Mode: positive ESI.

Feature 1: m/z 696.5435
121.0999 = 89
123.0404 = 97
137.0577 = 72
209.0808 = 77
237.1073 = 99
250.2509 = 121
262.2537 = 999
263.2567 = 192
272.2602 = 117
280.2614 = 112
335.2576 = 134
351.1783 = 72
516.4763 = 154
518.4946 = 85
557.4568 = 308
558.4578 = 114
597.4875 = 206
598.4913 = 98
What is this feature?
A weak lead: HexCer 34:3;O2, C40H73NO8, [M+H]+. Estimated probability 0.53. Elutes at 595 s.
Assigned peaks: 121.0999 C9H13+; 137.0577 C8H9O2+; 209.0808 C11H13O4+; 250.2509 C17H32N+; 262.2537 C18H32N+; 280.2614 C18H34NO+; 335.2576 C21H35O3+; 351.1783 C19H27O6+; 516.4763 C34H62NO2+; 518.4946 C34H64NO2+; 597.4875 C39H65O4+

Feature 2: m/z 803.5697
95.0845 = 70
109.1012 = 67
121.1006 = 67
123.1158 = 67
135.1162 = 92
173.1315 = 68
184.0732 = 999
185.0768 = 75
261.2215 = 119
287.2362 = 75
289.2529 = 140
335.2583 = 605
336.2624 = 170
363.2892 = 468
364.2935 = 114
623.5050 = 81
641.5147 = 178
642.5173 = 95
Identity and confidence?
Mass differences fit C6H10O5 to 641.5147. Fragments with one fitting formula: 109.1012 C8H13+. No formula scored well. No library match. Elutes at 596 s.

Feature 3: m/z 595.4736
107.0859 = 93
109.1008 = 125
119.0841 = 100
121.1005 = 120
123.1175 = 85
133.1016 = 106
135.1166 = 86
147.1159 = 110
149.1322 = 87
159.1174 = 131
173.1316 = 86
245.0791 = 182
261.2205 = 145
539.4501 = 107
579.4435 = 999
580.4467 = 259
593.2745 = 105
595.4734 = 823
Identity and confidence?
Ion formula probably C39H63O4+. Estimated probability 0.53. Elutes at 604 s.
Assigned peaks: 107.0859 C8H11+; 109.1008 C8H13+; 119.0841 C9H11+; 121.1005 C9H13+; 123.1175 C9H15+; 133.1016 C10H13+; 135.1166 C10H15+; 147.1159 C11H15+; 149.1322 C11H17+; 159.1174 C12H15+; 173.1316 C13H17+; 245.0791 C14H13O4+; 261.2205 C18H29O+; 579.4435 C38H59O4+; 595.4734 precursor

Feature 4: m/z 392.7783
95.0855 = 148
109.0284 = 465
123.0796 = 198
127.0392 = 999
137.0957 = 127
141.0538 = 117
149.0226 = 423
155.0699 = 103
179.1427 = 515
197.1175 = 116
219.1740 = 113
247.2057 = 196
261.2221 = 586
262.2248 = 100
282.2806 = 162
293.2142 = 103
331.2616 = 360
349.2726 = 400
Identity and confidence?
Fragments with one fitting formula: 95.0855 C7H11+. No formula scored well. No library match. Elutes at 606 s.

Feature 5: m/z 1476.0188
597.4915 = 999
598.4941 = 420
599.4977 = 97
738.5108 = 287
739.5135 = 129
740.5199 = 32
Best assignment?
Ion formula C82H145N2O16P2+; adduct and structure open. Another ion of the same compound would help confirm this. Some main peaks are unassigned, so the spectrum may be mixed. Elutes at 615 s.

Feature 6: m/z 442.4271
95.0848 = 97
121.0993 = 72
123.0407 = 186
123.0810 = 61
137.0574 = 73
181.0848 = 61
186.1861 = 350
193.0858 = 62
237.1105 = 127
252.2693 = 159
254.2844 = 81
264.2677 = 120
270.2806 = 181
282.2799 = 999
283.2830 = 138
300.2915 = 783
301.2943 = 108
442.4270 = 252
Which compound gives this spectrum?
A weak lead: Cer 27:0;O2, C27H55NO3, [M+H]+. Estimated probability 0.69. Elutes at 616 s.
Assigned peaks: 95.0848 C7H11+; 121.0993 C9H13+; 123.0810 C8H11O+; 186.1861 C11H24NO+; 252.2693 C17H34N+; 254.2844 C17H36N+; 270.2806 C17H36NO+; 282.2799 C18H36NO+; 300.2915 C18H38NO2+; 442.4270 precursor

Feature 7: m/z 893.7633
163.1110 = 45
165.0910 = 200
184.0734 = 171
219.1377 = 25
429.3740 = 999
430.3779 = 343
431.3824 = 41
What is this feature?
Ion formula probably C58H101O6+. A better scan would help confirm this. Estimated probability 0.83. Elutes at 625 s.
Assigned peaks: 163.1110 C11H15O+; 165.0910 C10H13O2+; 429.3740 C29H49O2+

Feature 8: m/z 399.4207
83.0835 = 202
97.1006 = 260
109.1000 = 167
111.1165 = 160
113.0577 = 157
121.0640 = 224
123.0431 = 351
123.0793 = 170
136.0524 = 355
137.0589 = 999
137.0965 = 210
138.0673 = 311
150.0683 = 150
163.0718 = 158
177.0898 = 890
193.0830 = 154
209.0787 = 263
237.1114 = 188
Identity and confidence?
Fragments with one fitting formula: 111.1165 C8H15+, 97.1006 C7H13+. No formula scored well. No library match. Elutes at 626 s.

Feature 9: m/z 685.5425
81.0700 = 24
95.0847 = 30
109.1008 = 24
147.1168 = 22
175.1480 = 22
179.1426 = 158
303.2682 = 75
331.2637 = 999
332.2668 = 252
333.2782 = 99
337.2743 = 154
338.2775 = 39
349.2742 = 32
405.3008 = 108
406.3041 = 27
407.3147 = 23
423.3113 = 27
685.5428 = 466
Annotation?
Candidate ion formulas, none certain: C43H73O6+ 0.15. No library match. Elutes at 638 s.

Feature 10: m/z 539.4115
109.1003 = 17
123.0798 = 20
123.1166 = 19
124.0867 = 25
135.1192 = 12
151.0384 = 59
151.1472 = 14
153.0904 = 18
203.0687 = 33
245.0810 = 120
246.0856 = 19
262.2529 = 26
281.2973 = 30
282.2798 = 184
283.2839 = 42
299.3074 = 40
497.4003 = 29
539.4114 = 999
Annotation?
Mass differences fit C2H2O to 497.4003. Fragments with one fitting formula: 123.1166 C9H15+. No formula scored well. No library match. Elutes at 647 s.

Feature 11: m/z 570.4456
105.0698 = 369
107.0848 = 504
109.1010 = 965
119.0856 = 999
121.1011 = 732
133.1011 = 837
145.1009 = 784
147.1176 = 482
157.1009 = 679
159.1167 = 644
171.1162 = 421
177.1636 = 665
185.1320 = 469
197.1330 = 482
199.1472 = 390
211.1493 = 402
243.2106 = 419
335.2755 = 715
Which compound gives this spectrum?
Fragments with one fitting formula: 159.1167 C12H15+, 157.1009 C12H13+, 145.1009 C11H13+, 133.1011 C10H13+, 121.1011 C9H13+, 119.0856 C9H11+, 109.1010 C8H13+, 105.0698 C8H9+. Candidate ion formulas, none certain: C31H60N3O6+ 0.13. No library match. Elutes at 660 s.

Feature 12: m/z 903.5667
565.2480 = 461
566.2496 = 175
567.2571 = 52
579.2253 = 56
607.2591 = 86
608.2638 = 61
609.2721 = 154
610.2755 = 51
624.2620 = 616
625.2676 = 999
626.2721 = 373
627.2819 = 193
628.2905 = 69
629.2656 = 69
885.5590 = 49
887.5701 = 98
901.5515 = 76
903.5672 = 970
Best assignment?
Ion C55H75N4O7+, likely [M+H]+ of C55H74N4O7; structure open. Estimated probability 0.73. Elutes at 667 s.
Assigned peaks: 565.2480 C33H33N4O5+; 567.2571 C33H35N4O5+; 579.2253 C33H31N4O6+; 608.2638 C37H38NO7+; 609.2721 C35H37N4O6+; 624.2620 C36H38N3O7+; 625.2676 C35H37N4O7+; 627.2819 C35H39N4O7+; 903.5672 precursor

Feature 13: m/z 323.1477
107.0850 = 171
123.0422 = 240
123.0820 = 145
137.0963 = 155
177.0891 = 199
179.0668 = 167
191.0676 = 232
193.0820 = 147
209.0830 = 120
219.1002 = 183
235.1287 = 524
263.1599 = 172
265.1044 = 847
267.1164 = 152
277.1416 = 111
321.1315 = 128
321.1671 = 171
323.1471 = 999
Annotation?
Ion C15H24NaO6+, likely [M+Na]+ of C15H24O6; structure open. Estimated probability 0.83. Elutes at 675 s.
Assigned peaks: 107.0850 C8H11+; 137.0963 C9H13O+; 179.0668 C8H12NaO3+; 191.0676 C9H12NaO3+; 193.0820 C9H14NaO3+; 235.1287 C12H20NaO3+; 277.1416 C14H22NaO4+; 323.1471 precursor

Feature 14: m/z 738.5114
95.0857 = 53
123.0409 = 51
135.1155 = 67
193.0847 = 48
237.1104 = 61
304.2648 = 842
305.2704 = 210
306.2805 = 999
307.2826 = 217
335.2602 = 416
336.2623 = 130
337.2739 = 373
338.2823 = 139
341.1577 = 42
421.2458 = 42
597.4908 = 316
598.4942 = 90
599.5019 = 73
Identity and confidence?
Ion C41H73NO8P+, likely [M+H]+ of C41H72NO8P; structure open. Class: Glycerophospholipids. Estimated probability 0.79. Elutes at 687 s.
Chance of each structure for C41H72NO8P [M+H]+: CCC=CCC=CCC=CCCCCCCCC(=O)OCC(O)COP(=O)(O)OCCNC(=O)CCCCCCCC=CCC=CCCCCC (24%); something else (76%)
Assigned peaks: 95.0857 C7H11+; 135.1155 C10H15+; 193.0847 C11H13O3+; 237.1104 C13H17O4+; 304.2648 C20H34NO+; 306.2805 C20H36NO+; 337.2739 C21H37O3+; 421.2458 C24H38O4P+; 597.4908 C39H65O4+; 599.5019 C39H67O4+

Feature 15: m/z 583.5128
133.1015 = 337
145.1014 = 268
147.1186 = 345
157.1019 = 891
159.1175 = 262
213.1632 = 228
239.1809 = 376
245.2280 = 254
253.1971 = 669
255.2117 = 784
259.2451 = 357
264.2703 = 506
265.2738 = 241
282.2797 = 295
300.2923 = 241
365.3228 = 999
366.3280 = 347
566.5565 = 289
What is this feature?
Fragments with one fitting formula: 145.1014 C11H13+, 133.1015 C10H13+. No formula scored well. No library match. Elutes at 688 s.

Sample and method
Source given for the study: food metagenome
Instrument: maXis
Material: food and beverage
Extract: ethanol
Method: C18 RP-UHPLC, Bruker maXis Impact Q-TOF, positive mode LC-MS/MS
Project: Global Foodomics dataset 3500
